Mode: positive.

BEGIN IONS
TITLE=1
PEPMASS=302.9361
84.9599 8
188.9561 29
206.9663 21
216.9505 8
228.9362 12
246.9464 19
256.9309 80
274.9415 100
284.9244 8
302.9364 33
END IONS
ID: Likely inorganic or metal-containing ion. Retention 0.6 min.

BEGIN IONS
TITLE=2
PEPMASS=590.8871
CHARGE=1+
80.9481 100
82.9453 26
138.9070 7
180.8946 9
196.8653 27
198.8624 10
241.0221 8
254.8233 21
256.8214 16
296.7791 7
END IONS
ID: Likely inorganic or metal-containing ion. Retention 0.6 min.

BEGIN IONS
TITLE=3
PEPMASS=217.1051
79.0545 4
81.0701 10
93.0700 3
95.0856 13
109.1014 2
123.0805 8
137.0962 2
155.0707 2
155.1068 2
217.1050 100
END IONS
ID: Small ions: 93.0700 C7H9+, 81.0701 C6H9+, 79.0545 C6H7+. Retention 0.7 min.

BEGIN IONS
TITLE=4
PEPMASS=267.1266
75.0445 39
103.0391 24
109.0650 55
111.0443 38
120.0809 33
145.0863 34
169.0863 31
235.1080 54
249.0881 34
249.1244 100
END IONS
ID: Small ions: 145.0863 C7H13O3+, 120.0809 C8H10N+, 109.0650 C7H9O+, 103.0391 C4H7O3+, 75.0445 C3H7O2+. Retention 0.7 min.

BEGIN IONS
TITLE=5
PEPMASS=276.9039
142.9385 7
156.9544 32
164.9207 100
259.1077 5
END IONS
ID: Likely inorganic or metal-containing ion. Retention 0.8 min.

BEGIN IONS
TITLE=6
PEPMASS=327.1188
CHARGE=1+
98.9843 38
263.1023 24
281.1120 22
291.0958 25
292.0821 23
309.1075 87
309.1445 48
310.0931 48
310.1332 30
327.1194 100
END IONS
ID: The ion is C14H19N2O7+. Retention 1.9 min.

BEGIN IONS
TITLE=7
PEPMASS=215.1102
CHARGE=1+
79.0546 100 C6H7+ (loss of C5H12O2S)
81.0701 4 C6H9+ (loss of C5H10O2S)
91.0543 12 C7H7+ (loss of C4H12O2S)
93.0700 89 C7H9+ (loss of C4H10O2S)
95.0493 11 C6H7O+ (loss of C5H12OS)
95.0856 3
109.0651 4
121.0650 53 C8H9O+ (loss of C3H10OS)
137.0599 7 C8H9O2+ (loss of C3H10S)
151.0755 4
END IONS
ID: Ion formula probably C11H19O2S+. Retention 2.9 min.

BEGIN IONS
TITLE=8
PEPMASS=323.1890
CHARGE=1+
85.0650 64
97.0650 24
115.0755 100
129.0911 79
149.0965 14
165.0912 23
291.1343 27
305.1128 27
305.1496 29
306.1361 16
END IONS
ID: Small ions: 149.0965 C10H13O+, 129.0911 C7H13O2+, 115.0755 C6H11O2+, 97.0650 C6H9O+, 85.0650 C5H9O+. Candidate ion formulas, none certain: C15H31O5S+, score 0.13. Retention 3.2 min.

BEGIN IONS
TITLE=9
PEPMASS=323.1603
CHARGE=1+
84.0446 15 C4H6NO+
116.0708 22 C5H10NO2+
120.0809 88 C8H10N+
144.0657 40 C6H10NO3+ (loss of C10H13NO2)
176.0920 100 C7H14NO4+ (loss of C9H9NO)
263.1387 13 C14H19N2O3+ (loss of C2H4O2)
291.1343 23 C15H19N2O4+ (loss of CH4O)
305.1472 15
306.1353 11
323.1603 57 C16H23N2O5+ (precursor)
END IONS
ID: Likely COC(=O)CCC(NC(=O)C(N)Cc1ccccc1)C(=O)OC or a close isomer (C16H22N2O5, [M+H]+). Class: Carboxylic acids and derivatives. Retention 4.0 min.
Possible structures for C16H22N2O5 [M+H]+ (probability): COC(=O)CCC(NC(=O)C(N)Cc1ccccc1)C(=O)OC, p=0.70; other, p=0.30

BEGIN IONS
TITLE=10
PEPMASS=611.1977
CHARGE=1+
85.0286 25 C4H5O2+
129.0547 8 C6H9O3+
153.0184 15 C7H5O4+
171.0295 8 C7H7O5+
177.0548 20 C10H9O3+
179.0341 7 C9H7O4+
184.0738 6
195.0292 11 C9H7O5+
263.0565 7
303.0867 100 C16H15O6+
END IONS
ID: [M+H]+ of C28H34O15; a weak lead is Hesperidin, COc1ccc(C2CC(=O)c3c(O)cc(OC4OC(COC5OC(C)C(O)C(O)C5O)C(O)C(O)C4O)cc3O2)cc1O or something close to it. Class: Flavonoids. Retention 5.1 min.
Possible structures for C28H34O15 [M+H]+ (probability): Hesperidin, COc1ccc(C2CC(=O)c3c(O)cc(OC4OC(COC5OC(C)C(O)C(O)C5O)C(O)C(O)C4O)cc3O2)cc1O, p=0.50; Neohesperidin, COc1ccc(C2CC(=O)c3c(O)cc(OC4OC(CO)C(O)C(O)C4OC4OC(C)C(O)C(O)C4O)cc3O2)cc1O, p=0.15; other, p=0.35

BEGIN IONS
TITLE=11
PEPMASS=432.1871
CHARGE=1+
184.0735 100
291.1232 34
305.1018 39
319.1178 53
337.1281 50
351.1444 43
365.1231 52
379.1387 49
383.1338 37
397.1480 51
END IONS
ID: Candidate ion formulas, none certain: C19H30NO10+, score 0.81. The first would be C19H26O10 as [M+NH4]+. If C19H30NO10+: main product ions: 383.1338 C18H23O9+, 379.1387 C19H23O8+, 365.1231 C18H21O8+, 351.1444 C18H23O7+, 337.1281 C17H21O7+, 319.1178 C17H19O6+, 305.1018 C16H17O6+, 291.1232 C16H19O5+. Retention 5.3 min.

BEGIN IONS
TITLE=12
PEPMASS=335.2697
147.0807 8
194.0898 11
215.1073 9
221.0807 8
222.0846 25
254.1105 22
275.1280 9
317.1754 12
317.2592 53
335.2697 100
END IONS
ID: Likely formula C20H34N2O2 ([M+H]+, ion C20H35N2O2+). Retention 7.4 min.

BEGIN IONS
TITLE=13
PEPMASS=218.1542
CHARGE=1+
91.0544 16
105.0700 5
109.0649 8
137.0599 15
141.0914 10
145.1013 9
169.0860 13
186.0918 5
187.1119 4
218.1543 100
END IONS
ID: The ion is C14H20NO+. Retention 7.5 min.

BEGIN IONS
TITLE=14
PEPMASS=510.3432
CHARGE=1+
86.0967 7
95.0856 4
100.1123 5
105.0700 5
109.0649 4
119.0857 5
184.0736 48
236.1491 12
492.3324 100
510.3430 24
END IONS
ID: Mass differences fit H2O to 492.3324. Small ions: 100.1123 C6H14N+, 86.0967 C5H12N+. Retention 7.7 min.

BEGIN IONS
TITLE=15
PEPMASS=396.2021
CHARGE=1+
91.0545 55 C7H7+
119.0858 49 C9H11+
131.0856 52 C10H11+
133.1013 50 C10H13+
145.1015 54 C11H13+
301.1439 57 C18H21O4+ (loss of C2H9NO3)
319.1541 59 C18H23O5+ (loss of C2H7NO2)
347.1488 72 C19H23O6+ (loss of CH7NO)
361.2021 57
379.1738 100
END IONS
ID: Likely formula C20H26O7 ([M+NH4]+, ion C20H30NO7+). Retention 8.3 min.
Possible structures for C20H26O7 [M+NH4]+ (probability): COC(=O)CC1OC(=O)C=C2C3(C)CCCC(C)(C(C)=O)C3C(O)C3OC213, p=0.11; other, p=0.89

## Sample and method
Source given for the study: Ocean Environmental Samples
Acquired on: Q Exactive
Method: Q Exactive
Study: 220420 EcoHABMBARI0421 EnvMetabOrbi
